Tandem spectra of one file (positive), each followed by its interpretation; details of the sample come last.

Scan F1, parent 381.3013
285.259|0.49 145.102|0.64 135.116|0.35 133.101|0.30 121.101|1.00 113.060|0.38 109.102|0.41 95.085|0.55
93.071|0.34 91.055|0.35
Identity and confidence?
Ion C23H41O4+, likely [M+H]+ of C23H40O4; structure open. RT = 663 s.
Peak formulas, by exact mass: 91.055 C7H7+; 95.085 C7H11+; 109.102 C8H13+; 113.060 C6H9O2+; 121.101 C9H13+; 133.101 C10H13+; 145.102 C11H13+; 285.259 C21H33+ (C2H8O4 lost)

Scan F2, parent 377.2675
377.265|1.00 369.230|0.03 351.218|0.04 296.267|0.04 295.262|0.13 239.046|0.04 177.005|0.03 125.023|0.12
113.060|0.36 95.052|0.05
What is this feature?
Ranked ion formulas (unconfirmed): C23H37O4+, score 0.11. RT = 669 s

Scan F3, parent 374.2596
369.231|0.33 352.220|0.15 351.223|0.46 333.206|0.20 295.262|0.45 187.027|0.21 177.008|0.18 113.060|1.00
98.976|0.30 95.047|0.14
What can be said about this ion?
Fragments with one fitting formula: 113.060 C6H9O2+. RT = 671 s

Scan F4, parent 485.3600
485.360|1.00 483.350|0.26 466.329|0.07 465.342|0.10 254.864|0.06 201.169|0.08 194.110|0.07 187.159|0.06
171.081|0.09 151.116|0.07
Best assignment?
Composition C29H50NaO4+; not identified further. This ion alone may not settle the call. RT = 676 s

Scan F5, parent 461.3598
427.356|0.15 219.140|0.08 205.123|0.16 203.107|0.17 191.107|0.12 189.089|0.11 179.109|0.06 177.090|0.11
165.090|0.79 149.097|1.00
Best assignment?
Ranked ion formulas (unconfirmed): C24H49N2O6+, score 0.28. Fragments with one fitting formula: 149.097 C10H13O+. RT = 677 s

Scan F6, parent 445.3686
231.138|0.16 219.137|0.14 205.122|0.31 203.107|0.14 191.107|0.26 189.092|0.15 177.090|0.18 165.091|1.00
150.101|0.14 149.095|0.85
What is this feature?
Composition C29H49O3+; not identified further. This scan alone may not settle the call. RT = 678 s.
Peak formulas, by exact mass: 149.095 C10H13O+; 165.091 C10H13O2+; 189.092 C12H13O2+; 191.107 C12H15O2+; 203.107 C13H15O2+; 205.122 C13H17O2+; 231.138 C15H19O2+

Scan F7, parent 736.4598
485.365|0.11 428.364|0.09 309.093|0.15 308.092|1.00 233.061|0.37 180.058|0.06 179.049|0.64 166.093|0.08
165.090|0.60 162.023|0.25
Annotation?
Ion C39H66N3O8S+, likely [M+H]+ of C39H65N3O8S; structure open. RT = 679 s.
Peak formulas, by exact mass: 162.023 C5H8NO3S+; 165.090 C10H13O2+; 180.058 C8H10N3S+; 428.364 C27H46N3O+

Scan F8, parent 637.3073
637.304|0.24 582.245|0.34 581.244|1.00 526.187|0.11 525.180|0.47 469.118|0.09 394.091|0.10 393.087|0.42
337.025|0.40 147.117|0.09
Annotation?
Best ion formula, uncertain: C33H51O8P2+. RT = 685 s.
Peak formulas, by exact mass: 147.117 C11H15+; 337.025 C11H15O8P2+; 393.087 C15H23O8P2+; 469.118 C21H27O8P2+ (C12H24 lost); 525.180 C25H35O8P2+ (C8H16 lost); 526.187 C25H36O8P2+•; 581.244 C29H43O8P2+ (C4H8 lost); 637.304 C33H51O8P2+ precursor
Structure candidates for C33H50O8P2 [M+H]+, most likely first: CC(C)(C)c1ccc(OP2(=O)OCC3(CO2)COP(=O)(Oc2ccc(C(C)(C)C)cc2C(C)(C)C)OC3)c(C(C)(C)C)c1: 47%; other: 53%

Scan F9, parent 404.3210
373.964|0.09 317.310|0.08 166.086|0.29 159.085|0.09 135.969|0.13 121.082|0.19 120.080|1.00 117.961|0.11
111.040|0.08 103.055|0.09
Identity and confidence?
Ranked ion formulas (unconfirmed): C22H46NO3S+, score 0.11. Fragments with one fitting formula: 120.080 C8H10N+, 103.055 C8H7+. Often a marker: 120.080 (phenylalanine immonium); isomers are possible. RT = 687 s

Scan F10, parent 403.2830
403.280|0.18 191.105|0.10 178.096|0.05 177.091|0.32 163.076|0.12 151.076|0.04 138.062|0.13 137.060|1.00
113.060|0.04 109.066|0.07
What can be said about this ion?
Ranked ion formulas (unconfirmed): C23H40NaO4+, score 0.10. Fragments with one fitting formula: 109.066 C7H9O+. RT = 694 s

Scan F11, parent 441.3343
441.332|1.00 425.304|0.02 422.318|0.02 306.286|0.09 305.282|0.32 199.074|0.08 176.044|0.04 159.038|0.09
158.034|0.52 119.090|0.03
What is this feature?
Best ion formula, uncertain: C27H46NaO3+. This ion alone may not settle the call. RT = 696 s.
Peak formulas, by exact mass: 158.034 C8H7NaO2+•; 199.074 C11H12NaO2+; 305.282 C19H38NaO+ (C8H8O2 lost); 425.304 C26H42NaO3+ (CH4 lost); 441.332 C27H46NaO3+ precursor

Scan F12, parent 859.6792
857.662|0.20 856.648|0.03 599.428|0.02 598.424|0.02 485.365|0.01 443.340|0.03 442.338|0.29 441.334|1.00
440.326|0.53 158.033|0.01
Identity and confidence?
Best ion formula, uncertain: C54H92NaO6+. Class: Steroids and steroid derivatives. RT = 697 s.
Peak formulas, by exact mass: 440.326 C27H45NaO3+•; 441.334 C27H46NaO3+

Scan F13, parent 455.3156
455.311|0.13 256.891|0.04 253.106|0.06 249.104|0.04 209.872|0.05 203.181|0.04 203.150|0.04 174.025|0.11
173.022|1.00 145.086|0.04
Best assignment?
Best ion formula, uncertain: C27H44NaO4+. This scan alone may not settle the call. RT = 697 s.
Peak formulas, by exact mass: 173.022 C8H6NaO3+; 203.181 C15H23+; 455.311 C27H44NaO4+ precursor

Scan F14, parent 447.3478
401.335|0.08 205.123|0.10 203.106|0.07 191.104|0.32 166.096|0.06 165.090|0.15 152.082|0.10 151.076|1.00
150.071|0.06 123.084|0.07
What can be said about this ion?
Best ion formula, uncertain: C28H47O4+. This spectrum alone may not be enough to confirm it. RT = 701 s.
Peak formulas, by exact mass: 151.076 C9H11O2+; 203.106 C13H15O2+; 205.123 C13H17O2+
Structure candidates for C28H46O4 [M+H]+, most likely first: 13'-Carboxy-gamma-tocopherol, Cc1c(O)cc2c(c1C)OC(C)(CCCC(C)CCCC(C)CCCC(C)C(=O)O)CC2: 30%; CC1=C(C)C(=O)C(CCC(C)CCCC(C)CCCC(C)CCCC(C)C(=O)O)=CC1=O: 4%; other: 66%

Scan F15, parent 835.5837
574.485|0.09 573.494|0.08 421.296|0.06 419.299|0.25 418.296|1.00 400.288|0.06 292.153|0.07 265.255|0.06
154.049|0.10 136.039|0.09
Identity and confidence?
Ion C50H79N2O8+, likely [2M+H]+ of C25H39NO4; structure open. This ion alone may not settle the call. RT = 702 s.
Peak formulas, by exact mass: 136.039 C7H6NO2+; 154.049 C7H8NO3+; 265.255 C18H33O+; 292.153 C16H22NO4+; 418.296 C25H40NO4+; 421.296 C25H41O5+; 574.485 C36H64NO4+

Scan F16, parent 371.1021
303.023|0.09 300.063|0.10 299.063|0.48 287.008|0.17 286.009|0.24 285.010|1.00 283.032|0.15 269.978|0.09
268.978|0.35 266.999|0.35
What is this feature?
Reads as siloxane background ion. RT = 705 s

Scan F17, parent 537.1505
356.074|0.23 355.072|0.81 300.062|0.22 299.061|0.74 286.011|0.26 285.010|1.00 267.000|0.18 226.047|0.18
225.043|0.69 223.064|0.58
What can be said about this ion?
Reads as siloxane background ion. RT = 706 s

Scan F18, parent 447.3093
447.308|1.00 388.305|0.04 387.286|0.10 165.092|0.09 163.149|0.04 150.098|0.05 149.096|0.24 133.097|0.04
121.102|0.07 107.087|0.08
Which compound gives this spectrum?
Fragments with one fitting formula: 165.092 C10H13O2+, 163.149 C12H19+, 133.097 C5H13N2O2+, 121.102 C9H13+, 107.087 C8H11+. RT = 713 s

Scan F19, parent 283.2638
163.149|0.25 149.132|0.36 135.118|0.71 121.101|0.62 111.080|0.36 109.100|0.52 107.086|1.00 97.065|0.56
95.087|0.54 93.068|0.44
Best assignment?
Ion C18H35O2+, likely [M+H]+ of C18H34O2; structure open. RT = 715 s.
Peak formulas, by exact mass: 97.065 C6H9O+ (C12H26O lost); 107.086 C8H11+ (C10H24O2 lost); 109.100 C8H13+ (C10H22O2 lost); 111.080 C7H11O+ (C11H24O lost); 121.101 C9H13+ (C9H22O2 lost); 135.118 C10H15+ (C8H20O2 lost)

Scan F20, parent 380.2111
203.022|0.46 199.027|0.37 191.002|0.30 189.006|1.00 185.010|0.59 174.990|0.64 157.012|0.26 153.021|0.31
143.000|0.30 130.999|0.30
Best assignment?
Reads as metal adduct ion. RT = 716 s

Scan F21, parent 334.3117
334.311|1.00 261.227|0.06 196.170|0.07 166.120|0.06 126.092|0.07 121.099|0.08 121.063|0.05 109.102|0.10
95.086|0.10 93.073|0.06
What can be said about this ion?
Best ion formula, uncertain: C22H40NO+. RT = 723 s

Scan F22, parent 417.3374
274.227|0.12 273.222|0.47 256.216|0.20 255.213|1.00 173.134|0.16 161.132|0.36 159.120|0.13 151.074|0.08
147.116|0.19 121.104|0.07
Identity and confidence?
[M+H]+ of C27H44O3; a weak lead is Tigogenin, CC1CCC2(OC1)OC1CC3C4CCC5CC(O)CCC5(C)C4CCC3(C)C1C2C or something close to it. This scan alone may not settle the call. RT = 727 s.
Peak formulas, by exact mass: 161.132 C12H17+; 255.213 C19H27+ (C8H18O3 lost); 273.222 C19H29O+ (C8H16O2 lost)
Structure candidates for C27H44O3 [M+H]+, most likely first: Tigogenin, CC1CCC2(OC1)OC1CC3C4CCC5CC(O)CCC5(C)C4CCC3(C)C1C2C: 31%; CC1CCC2(OC1)OC1CC3C4CCC5CCC(O)CC5(C)C4CCC3(C)C1C2C: 17%; CC1CCC2(OC1)OC1CC3C4CCC5CCCCC5(C)C4CC(O)C3(C)C1C2C: 6%; CC1=C(CCC(C)CO)OC2CC3C4CCC5CC(O)CCC5(C)C4CCC3(C)C12: 4%; other: 42%

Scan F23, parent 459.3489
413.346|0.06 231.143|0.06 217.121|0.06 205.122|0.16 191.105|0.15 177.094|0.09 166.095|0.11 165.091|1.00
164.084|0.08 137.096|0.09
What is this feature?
Ion C29H47O4+, likely [M+H]+ of C29H46O4; structure open. Class: Prenol lipids. This scan alone may not settle the call. RT = 731 s.
Peak formulas, by exact mass: 137.096 C9H13O+; 165.091 C10H13O2+; 205.122 C13H17O2+

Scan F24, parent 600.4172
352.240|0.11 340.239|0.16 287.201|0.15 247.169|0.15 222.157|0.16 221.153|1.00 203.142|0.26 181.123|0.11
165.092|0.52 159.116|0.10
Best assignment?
Fragments with one fitting formula: 159.116 C12H15+. RT = 734 s

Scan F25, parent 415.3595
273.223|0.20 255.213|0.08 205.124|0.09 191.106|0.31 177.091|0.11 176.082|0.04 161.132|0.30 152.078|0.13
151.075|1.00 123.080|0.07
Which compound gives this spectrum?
Best ion formula, uncertain: C28H47O2+. Class: Prenol lipids. RT = 735 s.
Peak formulas, by exact mass: 123.080 C8H11O+; 151.075 C9H11O2+; 161.132 C12H17+; 177.091 C11H13O2+; 191.106 C12H15O2+; 205.124 C13H17O2+; 273.223 C19H29O+ (C9H18O lost)
Structure candidates for C28H46O2 [M+H]+, most likely first: CC(C)=CCCC(C)CCCC(C)CCCC1(C)CCc2cc(O)c(C)c(C)c2O1: 23%; CC(C)=CCCC(C)CCCC(C)CCCC1(C)CCc2c(C)c(O)cc(C)c2O1: 13%; other: 64%

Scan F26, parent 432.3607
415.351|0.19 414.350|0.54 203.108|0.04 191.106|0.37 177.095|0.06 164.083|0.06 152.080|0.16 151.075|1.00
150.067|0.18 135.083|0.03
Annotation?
Ranked ion formulas (unconfirmed): C26H46N3O2+, score 0.26. Neutral losses: H2O to 414.350. RT = 737 s

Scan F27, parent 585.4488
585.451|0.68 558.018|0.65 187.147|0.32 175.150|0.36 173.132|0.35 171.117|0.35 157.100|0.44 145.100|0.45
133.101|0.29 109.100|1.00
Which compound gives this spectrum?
Composition C37H61O5+; not identified further. This scan alone may not settle the call. RT = 739 s

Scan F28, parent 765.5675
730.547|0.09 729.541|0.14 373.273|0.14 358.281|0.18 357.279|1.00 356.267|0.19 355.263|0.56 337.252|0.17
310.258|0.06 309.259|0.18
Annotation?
Best ion formula, uncertain: C48H77O7+. RT = 739 s.
Peak formulas, by exact mass: 309.259 C23H33+; 337.252 C24H33O+; 355.263 C24H35O2+; 357.279 C24H37O2+; 373.273 C24H37O3+
Structure candidates for C48H76O7 [M+H]+, most likely first: CC(CCC(=O)OC1CCC2(C)C(CCC3C2CC(O)C2(C)C(C(C)CCC(=O)O)CCC32)C1)C1CCC2C3CCC4CC(O)CCC4(C)C3CC(=O)C12C: 15%; other: 85%

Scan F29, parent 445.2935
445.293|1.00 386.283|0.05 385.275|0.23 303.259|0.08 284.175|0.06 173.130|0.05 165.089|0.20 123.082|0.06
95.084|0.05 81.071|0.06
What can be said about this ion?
Best ion formula, uncertain: C25H42NaO5+. This scan alone may not settle the call. RT = 743 s

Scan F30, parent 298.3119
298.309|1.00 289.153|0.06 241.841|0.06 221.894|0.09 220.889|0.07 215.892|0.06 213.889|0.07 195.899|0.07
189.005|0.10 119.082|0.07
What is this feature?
Best ion formula, uncertain: C19H40NO+. This scan alone may not settle the call. RT = 749 s

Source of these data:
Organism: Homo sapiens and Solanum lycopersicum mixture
Acquired on: maXis
Sample: serum percent: 25; material: mixture of human serum (NIST SRM 1950), human fecal extracts and tomato seedling extract; extract: 70/30 methanol/water, SPE Oasis HLB
Data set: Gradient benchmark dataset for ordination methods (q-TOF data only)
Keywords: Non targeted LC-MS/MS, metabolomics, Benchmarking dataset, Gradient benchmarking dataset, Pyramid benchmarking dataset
